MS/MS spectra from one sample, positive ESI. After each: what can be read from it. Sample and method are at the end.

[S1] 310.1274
70.0290 6 C3H4NO+
71.0131 5 C3H3O2+
81.0337 10 C5H5O+
85.0285 6 C4H5O2+
87.0315 4
88.0394 19 C3H6NO2+
91.0543 6 C7H7+
95.0491 16 C6H7O+
96.0444 16 C5H6NO+
97.0285 21 C5H5O2+
112.0393 7 C5H6NO2+
116.0342 9 C4H6NO3+
120.0444 5 C7H6NO+
120.0808 22 C8H10N+
122.0600 46 C7H8NO+
132.0809 14 C9H10N+
134.0447 9 C4H8NO4+
141.0183 5 C6H5O4+
148.0394 10 C8H6NO2+
152.0343 21 C7H6NO3+
164.0343 4 C8H6NO3+
166.0500 49 C8H8NO3+
166.0863 8 C9H12NO2+
186.0394 5 C7H8NO5+
194.0448 50 C9H8NO4+
210.0399 22 C9H8NO5+
212.0555 47 C9H10NO5+ (C6H10O lost)
228.0504 7 C9H10NO6+ (C6H10 lost)
246.0609 12
246.1127 6 C14H16NO3+ (CH2O2 + H2O lost)
264.0724 6
264.1228 16 C14H18NO4+ (CH2O2 lost)
274.0555 100
292.0659 32
292.1176 22 C15H18NO5+ (H2O lost)
310.1283 14 precursor
ID: Ion formula probably C15H20NO6+. It comes off at 3.6 min.

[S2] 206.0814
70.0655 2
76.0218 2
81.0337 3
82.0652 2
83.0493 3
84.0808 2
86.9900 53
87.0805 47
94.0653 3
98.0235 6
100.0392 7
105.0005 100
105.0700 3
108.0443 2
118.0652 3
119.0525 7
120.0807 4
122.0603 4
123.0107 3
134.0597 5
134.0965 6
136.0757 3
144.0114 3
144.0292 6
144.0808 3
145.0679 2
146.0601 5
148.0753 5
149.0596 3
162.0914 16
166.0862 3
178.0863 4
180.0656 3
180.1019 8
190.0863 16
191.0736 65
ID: Ion formula probably C11H12NO3+. Another ion of the same compound would help confirm this. Some main peaks are unassigned, so the spectrum may be mixed. It comes off at 4.4 min.

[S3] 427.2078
70.0655 7 C4H8N+
72.0810 3
85.0286 2
116.0165 11
117.0334 5 C8H5O+
144.0114 7
145.0285 35 C9H5O2+
162.0220 24
177.0547 100 C10H9O3+
248.0953 12
248.1280 5 C14H18NO3+
265.1219 6 C18H17O2+
265.1547 8 C14H21N2O3+
427.2097 9 precursor
ID: Ion formula probably C20H31N2O8+. This scan alone may not settle the call. It comes off at 7.4 min.
Chance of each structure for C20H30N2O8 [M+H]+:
- COc1cc(C=CC(=O)NCCCCNCC(=O)C(O)C(O)C(O)CO)ccc1O (in silico), p=14%
- none of these, p=86%

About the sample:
Organism or sample type: Solanum lycopersicum
MS platform: Q Exactive
Study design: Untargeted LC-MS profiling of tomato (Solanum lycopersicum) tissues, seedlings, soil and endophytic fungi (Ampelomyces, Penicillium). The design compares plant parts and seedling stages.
Material: Endocarp
Extract: methanol-water (1:1)
Method: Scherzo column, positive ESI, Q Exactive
Project: Tomato Endophyte Positive Mode
Tags: Tomato, Endophyte
